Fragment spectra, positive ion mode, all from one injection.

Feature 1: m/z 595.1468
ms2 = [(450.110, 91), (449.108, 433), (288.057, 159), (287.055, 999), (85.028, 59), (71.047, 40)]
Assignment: Ion C30H27O13+, likely [M+H]+ of C30H26O13; structure open. Likely class: Flavonoids. (p = 0.73). Observed at 323 s.
Ranked candidates for C30H26O13 [M+H]+: 0.10 Tiliroside, O=C(C=Cc1ccc(O)cc1)OCC1OC(Oc2c(-c3ccc(O)cc3)oc3cc(O)cc(O)c3c2=O)C(O)C(O)C1O; 0.05 buddlenoid A, O=C(C=Cc1ccc(O)cc1)OCC1OC(Oc2cc(O)c3c(=O)c(O)c(-c4ccc(O)cc4)oc3c2)C(O)C(O)C1O; 0.04 O=C(C=Cc1ccc(O)cc1)OCC1OC(Oc2cc3c(O)cc(=O)cc-3oc2-c2ccc(O)c(O)c2)C(O)C(O)C1O; 0.03 7-O-(4-Hydroxycinnamoyl) astragalin, O=C(C=Cc1ccc(O)cc1)Oc1cc(O)c2c(=O)c(OC3OC(CO)C(O)C(O)C3O)c(-c3ccc(O)cc3)oc2c1; 0.78 not listed
Peaks: 449.108 C21H21O11+ loss of C9H6O2; 287.055 C15H11O6+; 85.028 C4H5O2+; 71.047 C4H7O+

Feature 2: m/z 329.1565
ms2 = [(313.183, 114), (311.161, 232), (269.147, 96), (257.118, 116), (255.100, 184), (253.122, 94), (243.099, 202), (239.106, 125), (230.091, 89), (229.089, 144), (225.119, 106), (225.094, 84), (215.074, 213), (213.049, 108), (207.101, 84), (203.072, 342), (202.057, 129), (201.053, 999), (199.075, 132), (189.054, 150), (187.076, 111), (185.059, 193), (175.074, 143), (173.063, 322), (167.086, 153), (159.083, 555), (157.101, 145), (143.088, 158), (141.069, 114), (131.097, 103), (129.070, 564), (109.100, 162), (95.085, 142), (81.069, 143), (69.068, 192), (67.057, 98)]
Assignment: Tentative composition C14H26NaO7+. This spectrum alone may not be enough to confirm it. Much of the strong signal is not assigned to this ion. Observed at 561 s.

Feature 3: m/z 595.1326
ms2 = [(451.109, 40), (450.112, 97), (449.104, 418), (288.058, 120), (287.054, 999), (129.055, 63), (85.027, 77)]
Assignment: Tentative composition C26H27O16+. This scan alone may not settle the call. (p = 0.67). Observed at 328 s.
Peaks: 449.104 C21H21O11+ loss of C5H6O5; 287.054 C15H11O6+; 129.055 C6H9O3+; 85.027 C4H5O2+

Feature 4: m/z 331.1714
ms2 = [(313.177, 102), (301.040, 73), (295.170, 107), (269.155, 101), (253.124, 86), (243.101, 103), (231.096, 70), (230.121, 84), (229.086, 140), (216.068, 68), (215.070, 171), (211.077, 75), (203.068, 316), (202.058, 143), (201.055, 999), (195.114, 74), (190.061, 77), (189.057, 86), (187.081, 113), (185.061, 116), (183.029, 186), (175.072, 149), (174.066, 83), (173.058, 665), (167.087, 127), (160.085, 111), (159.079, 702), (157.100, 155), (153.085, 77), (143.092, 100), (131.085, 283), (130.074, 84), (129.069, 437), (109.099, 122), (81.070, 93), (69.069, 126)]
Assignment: Likely calcium adduct ion: CaC14H29NO5+. (p = 0.52). Observed at 560 s.

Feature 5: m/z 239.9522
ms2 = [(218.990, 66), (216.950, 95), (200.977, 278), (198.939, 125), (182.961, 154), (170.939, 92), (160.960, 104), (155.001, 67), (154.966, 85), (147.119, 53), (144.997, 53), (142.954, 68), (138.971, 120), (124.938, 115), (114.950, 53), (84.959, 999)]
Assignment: Likely inorganic or metal-containing ion. (p = 0.80). Observed at 43 s.

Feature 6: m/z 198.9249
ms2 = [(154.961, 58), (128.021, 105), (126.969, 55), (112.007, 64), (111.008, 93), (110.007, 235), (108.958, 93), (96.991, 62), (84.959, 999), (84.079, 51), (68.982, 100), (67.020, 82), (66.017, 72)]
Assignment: Likely inorganic or metal-containing ion. This scan alone may not settle the call. (p = 0.58). Observed at 41 s.

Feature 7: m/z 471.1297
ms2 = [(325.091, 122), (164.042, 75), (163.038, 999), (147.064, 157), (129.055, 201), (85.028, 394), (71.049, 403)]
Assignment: Likely metal adduct ion. (p = 0.58). Observed at 348 s.

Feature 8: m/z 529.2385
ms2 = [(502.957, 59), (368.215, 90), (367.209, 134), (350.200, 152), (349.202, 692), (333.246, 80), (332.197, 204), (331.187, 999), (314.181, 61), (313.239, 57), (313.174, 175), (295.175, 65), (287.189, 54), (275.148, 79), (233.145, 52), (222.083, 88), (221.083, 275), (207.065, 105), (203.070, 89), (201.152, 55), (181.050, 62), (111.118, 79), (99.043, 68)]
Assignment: Tentative composition C29H37O9+. (p = 0.59). Observed at 431 s.
Peaks: 349.202 C20H29O5+ loss of C9H8O4; 333.246 C21H33O3+ loss of C8H4O6; 331.187 C20H27O4+ loss of C9H10O5; 295.175 C13H27O7+; 275.148 C13H23O6+; 221.083 C12H13O4+; 207.065 C11H11O4+; 203.070 C12H11O3+; 181.050 C9H9O4+; 111.118 C8H15+; 99.043 C5H7O2+

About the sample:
Sample origin: Eremophila lehmanniana
Mass spectrometer: micrOTOF-Q II
Setting: southwestern temperate
Material: leaf extract
Phylogenetic clade: h14
Study: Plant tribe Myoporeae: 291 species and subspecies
